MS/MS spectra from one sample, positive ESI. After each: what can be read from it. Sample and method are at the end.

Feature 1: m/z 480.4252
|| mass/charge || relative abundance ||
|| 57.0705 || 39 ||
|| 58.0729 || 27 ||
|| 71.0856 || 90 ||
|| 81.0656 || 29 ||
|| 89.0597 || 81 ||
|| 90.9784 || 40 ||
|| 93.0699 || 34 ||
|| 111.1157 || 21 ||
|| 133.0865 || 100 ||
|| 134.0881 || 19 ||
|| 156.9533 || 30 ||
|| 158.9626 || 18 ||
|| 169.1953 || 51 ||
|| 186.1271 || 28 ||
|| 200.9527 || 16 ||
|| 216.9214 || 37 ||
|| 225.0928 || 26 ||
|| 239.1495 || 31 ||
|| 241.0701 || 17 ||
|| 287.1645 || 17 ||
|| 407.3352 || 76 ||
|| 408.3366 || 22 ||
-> Tentative composition C26H58NO6+. (p = 0.58). RT = 20.5 min.
Peak formulas, by exact mass: m/z 57.0705 C4H9+; m/z 71.0856 C5H11+; m/z 93.0699 C7H9+; m/z 169.1953 C12H25+; m/z 239.1495 C10H23O6+; m/z 407.3352 C22H47O6+

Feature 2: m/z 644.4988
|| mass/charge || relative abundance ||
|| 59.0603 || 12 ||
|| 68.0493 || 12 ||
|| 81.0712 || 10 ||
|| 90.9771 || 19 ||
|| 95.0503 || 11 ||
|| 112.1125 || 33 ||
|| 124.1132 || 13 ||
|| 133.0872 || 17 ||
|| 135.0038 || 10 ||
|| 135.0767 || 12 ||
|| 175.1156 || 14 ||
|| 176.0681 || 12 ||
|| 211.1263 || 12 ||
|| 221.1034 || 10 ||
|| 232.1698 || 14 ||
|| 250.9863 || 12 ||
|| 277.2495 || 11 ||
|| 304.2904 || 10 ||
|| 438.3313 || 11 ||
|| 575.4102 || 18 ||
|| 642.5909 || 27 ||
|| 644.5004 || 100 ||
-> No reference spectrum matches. Formula: undetermined. Small ions: 112.1125 C7H14N+, 68.0493 C4H6N+, 59.0603 C2H7N2+. RT = 23.6 min

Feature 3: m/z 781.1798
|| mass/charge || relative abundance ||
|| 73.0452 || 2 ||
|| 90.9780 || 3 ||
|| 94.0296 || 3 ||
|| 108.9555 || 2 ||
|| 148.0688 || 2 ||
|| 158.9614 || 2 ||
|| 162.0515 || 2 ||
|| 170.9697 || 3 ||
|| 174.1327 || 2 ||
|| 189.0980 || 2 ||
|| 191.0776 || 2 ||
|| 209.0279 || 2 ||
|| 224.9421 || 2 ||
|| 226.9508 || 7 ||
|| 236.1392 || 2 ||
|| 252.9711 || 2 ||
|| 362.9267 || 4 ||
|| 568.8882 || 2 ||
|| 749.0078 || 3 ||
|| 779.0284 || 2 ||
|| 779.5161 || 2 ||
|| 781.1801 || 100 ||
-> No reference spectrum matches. Formula: undetermined. RT = 22.5 min

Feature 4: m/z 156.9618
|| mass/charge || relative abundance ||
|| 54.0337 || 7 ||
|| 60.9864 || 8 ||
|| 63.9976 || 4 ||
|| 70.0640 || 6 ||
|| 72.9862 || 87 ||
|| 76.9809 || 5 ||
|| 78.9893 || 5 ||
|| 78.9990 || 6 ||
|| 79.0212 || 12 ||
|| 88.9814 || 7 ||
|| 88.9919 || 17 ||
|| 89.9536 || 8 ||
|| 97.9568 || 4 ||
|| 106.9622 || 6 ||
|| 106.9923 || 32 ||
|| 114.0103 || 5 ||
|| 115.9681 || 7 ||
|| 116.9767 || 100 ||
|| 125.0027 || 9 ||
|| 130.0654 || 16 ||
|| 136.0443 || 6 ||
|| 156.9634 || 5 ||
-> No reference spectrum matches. Formula: undetermined. RT = 29.1 min

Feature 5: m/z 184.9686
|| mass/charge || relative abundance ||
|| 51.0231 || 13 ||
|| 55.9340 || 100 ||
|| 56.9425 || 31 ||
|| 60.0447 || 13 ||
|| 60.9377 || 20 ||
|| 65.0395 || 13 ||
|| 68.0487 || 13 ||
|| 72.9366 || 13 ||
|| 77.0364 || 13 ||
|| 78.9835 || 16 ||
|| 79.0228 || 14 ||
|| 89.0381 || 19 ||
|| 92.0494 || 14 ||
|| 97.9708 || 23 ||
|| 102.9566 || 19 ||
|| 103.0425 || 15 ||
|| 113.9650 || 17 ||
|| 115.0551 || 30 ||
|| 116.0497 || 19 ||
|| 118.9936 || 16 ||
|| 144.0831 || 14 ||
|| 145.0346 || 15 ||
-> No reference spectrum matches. Formula: undetermined. RT = 30.0 min

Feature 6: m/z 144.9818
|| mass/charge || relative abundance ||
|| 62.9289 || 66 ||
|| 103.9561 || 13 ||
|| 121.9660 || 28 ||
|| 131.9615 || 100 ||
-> Likely inorganic or metal-containing ion. (p = 0.80). RT = 26.0 min

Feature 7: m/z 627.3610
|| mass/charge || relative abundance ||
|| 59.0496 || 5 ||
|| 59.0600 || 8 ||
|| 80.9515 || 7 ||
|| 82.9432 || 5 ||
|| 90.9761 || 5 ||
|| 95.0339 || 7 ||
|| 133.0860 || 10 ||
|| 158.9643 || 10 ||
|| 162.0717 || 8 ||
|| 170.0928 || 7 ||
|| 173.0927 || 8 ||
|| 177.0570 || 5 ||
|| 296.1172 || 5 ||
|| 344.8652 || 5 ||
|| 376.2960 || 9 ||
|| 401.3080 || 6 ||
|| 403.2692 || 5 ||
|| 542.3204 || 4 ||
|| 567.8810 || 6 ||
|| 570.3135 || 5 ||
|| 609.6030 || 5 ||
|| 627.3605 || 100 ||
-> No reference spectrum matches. Formula: undetermined. Small ions: 170.0928 C7H12N3O2+, 133.0860 C6H13O3+, 59.0600 C2H7N2+, 59.0496 C3H7O+. Possible markers: 133.0860 (polyethylene glycol unit). RT = 20.4 min

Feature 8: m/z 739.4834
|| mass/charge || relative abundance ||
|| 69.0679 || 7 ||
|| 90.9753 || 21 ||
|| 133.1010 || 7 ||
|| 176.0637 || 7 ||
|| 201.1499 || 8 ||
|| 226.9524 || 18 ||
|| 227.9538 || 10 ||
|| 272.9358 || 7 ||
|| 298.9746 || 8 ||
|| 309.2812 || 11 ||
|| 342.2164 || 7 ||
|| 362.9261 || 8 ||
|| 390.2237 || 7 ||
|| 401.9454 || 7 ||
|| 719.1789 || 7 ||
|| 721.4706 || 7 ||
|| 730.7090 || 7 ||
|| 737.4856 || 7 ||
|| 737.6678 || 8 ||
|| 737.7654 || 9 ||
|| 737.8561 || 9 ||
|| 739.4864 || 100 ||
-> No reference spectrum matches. Formula: undetermined. Small ions: 133.1010 C10H13+. RT = 23.4 min

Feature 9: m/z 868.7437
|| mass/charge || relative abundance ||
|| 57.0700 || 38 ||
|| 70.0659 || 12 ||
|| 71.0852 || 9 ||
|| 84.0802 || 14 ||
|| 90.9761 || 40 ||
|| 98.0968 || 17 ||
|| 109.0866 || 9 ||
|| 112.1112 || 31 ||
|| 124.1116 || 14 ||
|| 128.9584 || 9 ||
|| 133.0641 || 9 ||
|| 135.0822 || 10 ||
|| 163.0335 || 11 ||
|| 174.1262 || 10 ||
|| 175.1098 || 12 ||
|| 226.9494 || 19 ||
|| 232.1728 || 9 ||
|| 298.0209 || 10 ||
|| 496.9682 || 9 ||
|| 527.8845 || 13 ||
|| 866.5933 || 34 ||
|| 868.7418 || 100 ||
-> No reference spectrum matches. Formula: undetermined. Small ions: 124.1116 C8H14N+, 98.0968 C6H12N+, 71.0852 C5H11+, 57.0700 C4H9+. RT = 23.7 min

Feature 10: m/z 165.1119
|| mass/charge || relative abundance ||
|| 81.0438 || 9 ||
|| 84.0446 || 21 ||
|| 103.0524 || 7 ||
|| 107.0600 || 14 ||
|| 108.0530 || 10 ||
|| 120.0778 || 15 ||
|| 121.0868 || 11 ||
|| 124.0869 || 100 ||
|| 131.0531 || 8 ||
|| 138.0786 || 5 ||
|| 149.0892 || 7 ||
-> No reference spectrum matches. Formula: undetermined. Small ions: 124.0869 C6H10N3+, 107.0600 C6H7N2+. RT = 23.2 min

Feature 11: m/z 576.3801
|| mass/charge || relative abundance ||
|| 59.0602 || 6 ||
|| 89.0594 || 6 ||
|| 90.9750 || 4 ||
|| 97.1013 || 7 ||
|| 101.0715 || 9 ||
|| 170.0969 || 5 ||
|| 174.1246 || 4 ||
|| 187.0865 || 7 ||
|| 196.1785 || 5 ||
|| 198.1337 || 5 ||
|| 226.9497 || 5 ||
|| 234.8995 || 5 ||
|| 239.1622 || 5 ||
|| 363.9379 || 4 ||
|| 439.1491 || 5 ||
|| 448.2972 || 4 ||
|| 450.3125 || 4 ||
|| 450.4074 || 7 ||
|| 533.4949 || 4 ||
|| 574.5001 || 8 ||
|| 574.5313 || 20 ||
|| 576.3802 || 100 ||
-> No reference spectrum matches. Formula: undetermined. Small ions: 170.0969 C12H12N+, 97.1013 C7H13+, 89.0594 C4H9O2+, 59.0602 C2H7N2+. Possible markers: 89.0594 (polyethylene glycol unit). RT = 23.1 min

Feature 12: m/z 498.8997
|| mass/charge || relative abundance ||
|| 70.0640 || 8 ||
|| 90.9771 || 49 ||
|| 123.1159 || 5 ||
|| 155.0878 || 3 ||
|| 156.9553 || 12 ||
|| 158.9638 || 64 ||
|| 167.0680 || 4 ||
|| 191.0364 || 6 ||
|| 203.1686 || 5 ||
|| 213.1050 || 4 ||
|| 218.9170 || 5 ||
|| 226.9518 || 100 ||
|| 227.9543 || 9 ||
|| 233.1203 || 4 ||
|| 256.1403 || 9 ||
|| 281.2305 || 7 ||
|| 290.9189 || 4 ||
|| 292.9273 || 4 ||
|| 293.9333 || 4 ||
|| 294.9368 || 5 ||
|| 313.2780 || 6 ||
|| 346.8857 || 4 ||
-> Likely salt cluster ion: C7H3O10F6Na6+. (p = 0.96). RT = 20.2 min

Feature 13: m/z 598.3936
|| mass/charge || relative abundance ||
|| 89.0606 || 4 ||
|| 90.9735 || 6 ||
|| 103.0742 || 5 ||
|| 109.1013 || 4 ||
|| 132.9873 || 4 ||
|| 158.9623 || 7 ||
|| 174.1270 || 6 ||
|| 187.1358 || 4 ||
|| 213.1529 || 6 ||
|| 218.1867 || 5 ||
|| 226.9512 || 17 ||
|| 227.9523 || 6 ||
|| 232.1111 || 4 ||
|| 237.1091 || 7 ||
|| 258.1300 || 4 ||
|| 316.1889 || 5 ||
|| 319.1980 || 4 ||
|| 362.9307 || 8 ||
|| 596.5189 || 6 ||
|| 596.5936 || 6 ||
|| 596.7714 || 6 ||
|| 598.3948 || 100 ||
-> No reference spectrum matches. Formula: undetermined. Small ions: 109.1013 C8H13+. RT = 23.1 min

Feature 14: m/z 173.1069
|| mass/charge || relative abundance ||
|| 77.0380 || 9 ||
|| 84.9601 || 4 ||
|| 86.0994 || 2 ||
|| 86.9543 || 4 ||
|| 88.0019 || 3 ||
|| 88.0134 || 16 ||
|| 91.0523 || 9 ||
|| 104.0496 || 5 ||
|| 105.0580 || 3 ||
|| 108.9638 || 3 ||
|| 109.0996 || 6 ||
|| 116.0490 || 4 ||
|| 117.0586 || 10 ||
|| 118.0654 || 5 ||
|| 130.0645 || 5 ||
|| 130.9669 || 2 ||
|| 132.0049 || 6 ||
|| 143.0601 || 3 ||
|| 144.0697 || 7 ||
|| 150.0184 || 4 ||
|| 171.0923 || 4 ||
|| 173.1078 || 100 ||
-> Tentative composition C11H13N2+. A better scan would help confirm this. RT = 28.6 min

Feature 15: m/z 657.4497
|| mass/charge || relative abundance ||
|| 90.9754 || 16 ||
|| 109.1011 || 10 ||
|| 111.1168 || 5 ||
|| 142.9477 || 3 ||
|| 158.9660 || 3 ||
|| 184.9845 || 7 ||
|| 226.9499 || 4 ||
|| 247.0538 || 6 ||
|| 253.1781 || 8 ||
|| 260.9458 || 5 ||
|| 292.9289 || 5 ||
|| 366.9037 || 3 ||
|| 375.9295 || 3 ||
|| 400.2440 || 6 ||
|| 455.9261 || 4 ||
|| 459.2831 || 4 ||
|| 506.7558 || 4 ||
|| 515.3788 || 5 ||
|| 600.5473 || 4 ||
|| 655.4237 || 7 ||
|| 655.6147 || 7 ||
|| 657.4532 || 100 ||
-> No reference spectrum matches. Formula: undetermined. Small ions: 111.1168 C8H15+, 109.1011 C8H13+. RT = 20.4 min

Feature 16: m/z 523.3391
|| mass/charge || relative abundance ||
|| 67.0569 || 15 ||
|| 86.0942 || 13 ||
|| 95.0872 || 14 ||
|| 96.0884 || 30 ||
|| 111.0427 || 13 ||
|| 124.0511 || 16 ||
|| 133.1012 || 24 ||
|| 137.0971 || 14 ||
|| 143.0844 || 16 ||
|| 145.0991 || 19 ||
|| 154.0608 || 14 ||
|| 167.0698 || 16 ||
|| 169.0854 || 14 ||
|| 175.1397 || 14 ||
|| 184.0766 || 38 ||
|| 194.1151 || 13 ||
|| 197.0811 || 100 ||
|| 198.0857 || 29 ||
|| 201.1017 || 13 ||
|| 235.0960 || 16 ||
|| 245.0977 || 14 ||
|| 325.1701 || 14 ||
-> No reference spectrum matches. Formula: undetermined. Small ions: 154.0608 C6H8N3O2+, 133.1012 C10H13+. RT = 20.6 min

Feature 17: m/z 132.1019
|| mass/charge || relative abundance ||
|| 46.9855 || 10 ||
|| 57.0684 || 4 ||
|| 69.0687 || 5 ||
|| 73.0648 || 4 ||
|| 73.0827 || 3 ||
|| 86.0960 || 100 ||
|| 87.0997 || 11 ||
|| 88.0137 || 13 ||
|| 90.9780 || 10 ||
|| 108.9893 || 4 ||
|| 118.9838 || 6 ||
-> Tentatively Leucine, CC(C)CC(N)C(=O)O or a related isomer (C6H13NO2, [M+H]+). A better scan would help confirm this. (p = 0.58). RT = 30.0 min.
Peak formulas, by exact mass: m/z 73.0648 C4H9O+; m/z 86.0960 C5H12N+
Candidates for C6H13NO2 [M+H]+, with the chance of each: Leucine, CC(C)CC(N)C(=O)O: 0.58; Isoleucine, CCC(C)C(N)C(=O)O: 0.11; other: 0.31

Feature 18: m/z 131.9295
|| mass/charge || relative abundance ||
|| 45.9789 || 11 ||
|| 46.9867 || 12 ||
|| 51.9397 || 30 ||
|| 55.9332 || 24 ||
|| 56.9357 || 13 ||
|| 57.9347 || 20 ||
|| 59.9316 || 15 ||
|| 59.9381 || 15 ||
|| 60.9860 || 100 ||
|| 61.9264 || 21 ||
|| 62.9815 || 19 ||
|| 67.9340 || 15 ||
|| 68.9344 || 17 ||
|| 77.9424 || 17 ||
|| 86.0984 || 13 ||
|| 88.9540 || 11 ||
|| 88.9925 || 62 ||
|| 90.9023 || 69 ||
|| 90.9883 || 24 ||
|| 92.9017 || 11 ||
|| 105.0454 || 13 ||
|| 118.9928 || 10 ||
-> Likely inorganic or metal-containing ion. (p = 0.65). RT = 27.5 min

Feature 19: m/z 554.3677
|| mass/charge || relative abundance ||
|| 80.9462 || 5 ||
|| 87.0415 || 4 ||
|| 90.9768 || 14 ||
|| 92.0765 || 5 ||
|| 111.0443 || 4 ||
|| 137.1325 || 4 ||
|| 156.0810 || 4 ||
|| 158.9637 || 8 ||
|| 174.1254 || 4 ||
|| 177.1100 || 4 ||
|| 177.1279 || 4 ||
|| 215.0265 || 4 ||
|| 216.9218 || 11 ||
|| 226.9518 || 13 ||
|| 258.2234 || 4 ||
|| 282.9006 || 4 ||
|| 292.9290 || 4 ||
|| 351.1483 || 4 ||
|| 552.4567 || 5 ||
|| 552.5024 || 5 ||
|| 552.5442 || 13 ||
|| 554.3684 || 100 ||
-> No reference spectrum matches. Formula: undetermined. Small ions: 156.0810 C11H10N+, 137.1325 C10H17+, 111.0443 C6H7O2+. RT = 23.0 min

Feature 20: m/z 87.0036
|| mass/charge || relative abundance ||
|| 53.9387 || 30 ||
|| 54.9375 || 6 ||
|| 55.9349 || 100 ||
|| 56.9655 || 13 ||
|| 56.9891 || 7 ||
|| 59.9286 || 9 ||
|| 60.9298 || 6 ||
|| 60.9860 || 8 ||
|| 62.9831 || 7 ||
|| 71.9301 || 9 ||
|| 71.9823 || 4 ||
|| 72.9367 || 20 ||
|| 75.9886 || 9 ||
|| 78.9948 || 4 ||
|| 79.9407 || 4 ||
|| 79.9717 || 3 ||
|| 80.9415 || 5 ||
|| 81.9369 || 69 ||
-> Likely inorganic or metal-containing ion. (p = 0.80). RT = 27.8 min

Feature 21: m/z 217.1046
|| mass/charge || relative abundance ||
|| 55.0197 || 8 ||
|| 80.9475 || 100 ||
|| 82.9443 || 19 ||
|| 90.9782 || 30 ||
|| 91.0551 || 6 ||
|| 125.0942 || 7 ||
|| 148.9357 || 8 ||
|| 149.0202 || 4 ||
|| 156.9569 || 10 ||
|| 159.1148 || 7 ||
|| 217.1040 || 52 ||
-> Likely inorganic or metal-containing ion. (p = 0.80). RT = 21.7 min

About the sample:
Organism: Pseudomonas aeruginosa
Instrument: timsTOF Pro
Study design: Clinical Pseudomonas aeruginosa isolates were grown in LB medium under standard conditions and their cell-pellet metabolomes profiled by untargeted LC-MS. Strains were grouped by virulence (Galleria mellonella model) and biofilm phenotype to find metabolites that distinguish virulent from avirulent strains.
Strain: isolate CH4681
Medium: LB medium
Material: bacterial cell pellet
Time: grown to OD600 about 2
Method: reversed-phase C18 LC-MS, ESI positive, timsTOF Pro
Extract: methanol
Title: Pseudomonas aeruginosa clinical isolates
Tags: Pseudomonas aeruginosa
MassIVE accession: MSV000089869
